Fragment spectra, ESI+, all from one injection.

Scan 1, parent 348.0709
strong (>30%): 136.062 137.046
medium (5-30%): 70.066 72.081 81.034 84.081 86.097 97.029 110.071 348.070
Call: Ion C10H15N5O7P+, likely [M+H]+ of C10H14N5O7P; structure open. RT = 2.2 min.
Fragment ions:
70.066 C4H8N+
72.081 C4H10N+
81.034 C5H5O+
84.081 C5H10N+
86.097 C5H12N+
97.029 C5H5O2+
110.071 C5H8N3+
348.070 C10H15N5O7P+ (precursor)

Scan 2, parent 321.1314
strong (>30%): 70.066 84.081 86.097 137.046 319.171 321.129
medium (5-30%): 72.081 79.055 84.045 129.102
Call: Small ions: 86.097 C5H12N+, 84.081 C5H10N+, 84.045 C4H6NO+, 79.055 C6H7+, 72.081 C4H10N+, 70.066 C4H8N+. RT = 2.2 min

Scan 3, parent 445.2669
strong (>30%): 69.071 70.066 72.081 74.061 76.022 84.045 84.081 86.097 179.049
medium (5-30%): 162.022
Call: Small ions: 86.097 C5H12N+, 84.081 C5H10N+, 84.045 C4H6NO+, 74.061 C3H8NO+, 72.081 C4H10N+, 70.066 C4H8N+, 69.071 C5H9+. RT = 2.2 min

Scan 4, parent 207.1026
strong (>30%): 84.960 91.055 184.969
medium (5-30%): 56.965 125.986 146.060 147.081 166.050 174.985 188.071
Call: Small ions: 91.055 C7H7+. RT = 2.2 min

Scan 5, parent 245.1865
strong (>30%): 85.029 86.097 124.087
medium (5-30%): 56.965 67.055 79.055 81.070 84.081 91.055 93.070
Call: Ion C12H25N2O3+, likely [M+H]+ of C12H24N2O3; structure open. A better scan would help confirm this. RT = 2.2 min.
Fragment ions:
67.055 C5H7+ loss of C7H18N2O3
79.055 C6H7+ loss of C6H18N2O3
81.070 C6H9+ loss of C6H16N2O3
84.081 C5H10N+ loss of C7H15NO3
85.029 C4H5O2+ loss of C8H20N2O
86.097 C5H12N+ loss of C7H13NO3
91.055 C7H7+ loss of C5H18N2O3
93.070 C7H9+ loss of C5H16N2O3

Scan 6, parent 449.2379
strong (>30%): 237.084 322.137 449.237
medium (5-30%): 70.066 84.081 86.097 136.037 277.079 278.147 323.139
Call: Small ions: 86.097 C5H12N+, 84.081 C5H10N+, 70.066 C4H8N+. RT = 2.2 min

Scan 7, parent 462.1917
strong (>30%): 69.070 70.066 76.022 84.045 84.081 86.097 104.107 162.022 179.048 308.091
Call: Small ions: 104.107 C5H14NO+, 86.097 C5H12N+, 84.081 C5H10N+, 84.045 C4H6NO+, 70.066 C4H8N+, 69.070 C5H9+. Ranked ion formulas (unconfirmed): C19H32N3O8S+ 0.10. RT = 2.2 min

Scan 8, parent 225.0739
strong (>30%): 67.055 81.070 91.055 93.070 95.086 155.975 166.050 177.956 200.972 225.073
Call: Small ions: 95.086 C7H11+, 93.070 C7H9+, 81.070 C6H9+, 67.055 C5H7+. RT = 2.2 min

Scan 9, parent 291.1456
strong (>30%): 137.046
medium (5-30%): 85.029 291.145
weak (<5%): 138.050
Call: Tentative composition C14H19N4O3+. This spectrum alone may not be enough to confirm it. RT = 2.2 min.
Fragment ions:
85.029 C4H5O2+
137.046 C5H5N4O+ loss of C9H14O2
291.145 C14H19N4O3+ (precursor)

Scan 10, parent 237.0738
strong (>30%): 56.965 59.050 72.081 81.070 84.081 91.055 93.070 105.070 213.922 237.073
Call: Small ions: 105.070 C8H9+, 93.070 C7H9+, 91.055 C7H7+, 84.081 C5H10N+, 81.070 C6H9+, 72.081 C4H10N+, 59.050 C3H7O+. RT = 2.2 min

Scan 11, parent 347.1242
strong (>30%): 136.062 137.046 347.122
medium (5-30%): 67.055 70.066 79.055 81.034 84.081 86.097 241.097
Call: Small ions: 86.097 C5H12N+, 84.081 C5H10N+, 81.034 C5H5O+, 79.055 C6H7+, 70.066 C4H8N+, 67.055 C5H7+. RT = 2.2 min

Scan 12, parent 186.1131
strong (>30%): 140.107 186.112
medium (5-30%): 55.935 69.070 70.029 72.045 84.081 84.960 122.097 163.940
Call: Ion C9H16NO3+, likely [M+H]+ of C9H15NO3; structure open. RT = 2.2 min.
Fragment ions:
69.070 C5H9+ loss of C4H7NO3
70.029 C3H4NO+ loss of C6H12O2
72.045 C3H6NO+ loss of C6H10O2
84.081 C5H10N+ loss of C4H6O3
122.097 C8H12N+ loss of CH2O2 + H2O
140.107 C8H14NO+ loss of CH2O2
186.112 C9H16NO3+ (precursor)

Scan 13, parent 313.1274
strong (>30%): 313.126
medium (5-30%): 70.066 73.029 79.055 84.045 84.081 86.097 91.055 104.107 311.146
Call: Small ions: 104.107 C5H14NO+, 91.055 C7H7+, 86.097 C5H12N+, 84.081 C5H10N+, 84.045 C4H6NO+, 79.055 C6H7+, 73.029 C3H5O2+, 70.066 C4H8N+. RT = 2.2 min

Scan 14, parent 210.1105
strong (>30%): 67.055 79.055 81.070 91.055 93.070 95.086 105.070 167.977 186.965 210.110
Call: Tentative composition C9H17NNaO3+. Another ion of the same compound would help confirm this. RT = 2.2 min.
Fragment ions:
67.055 C5H7+ loss of C4H10NNaO3
79.055 C6H7+ loss of C3H10NNaO3
81.070 C6H9+ loss of C3H8NNaO3
91.055 C7H7+ loss of C2H10NNaO3
93.070 C7H9+ loss of C2H8NNaO3
95.086 C7H11+ loss of C2H6NNaO3
105.070 C8H9+ loss of CH8NNaO3
210.110 C9H17NNaO3+ (precursor)

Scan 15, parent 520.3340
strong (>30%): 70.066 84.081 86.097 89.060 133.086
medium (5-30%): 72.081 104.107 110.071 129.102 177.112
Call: Tentative composition C22H50NO12+. A better scan would help confirm this. RT = 2.2 min.
Fragment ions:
89.060 C4H9O2+
133.086 C6H13O3+
177.112 C8H17O4+

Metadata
Source: Mus musculus
Instrument: Q Exactive
Method: C8 column, positive mode, Q Exactive
Latitude and longitude as deposited: 35.19 N, 97.44 W
Material: heart slices
Extract: methanol-water (1:1)
Project: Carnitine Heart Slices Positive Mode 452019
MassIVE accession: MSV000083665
